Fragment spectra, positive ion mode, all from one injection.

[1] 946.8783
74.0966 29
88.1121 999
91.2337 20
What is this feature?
Ion formula probably C60H116NO6+. (p = 0.83). Observed at 14.7 min. Collision energy 22.5.

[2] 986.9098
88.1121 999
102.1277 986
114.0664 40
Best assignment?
Ion formula probably C63H120NO6+. (p = 0.68). Observed at 14.7 min. Collision energy 22.5.

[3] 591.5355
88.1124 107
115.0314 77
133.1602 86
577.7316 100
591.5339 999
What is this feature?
Ion formula probably C38H71O4+. A better scan would help confirm this. Observed at 14.7 min. Collision energy 22.5.

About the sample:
Organism: Homo sapiens
Acquired on: Thermo Q Exactive Orbitrap
Treatment: desaturase inhibitor
Material: HepG2 cells
Method: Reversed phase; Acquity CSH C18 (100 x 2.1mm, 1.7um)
Time: 24 h
Strain: HepG2
Title: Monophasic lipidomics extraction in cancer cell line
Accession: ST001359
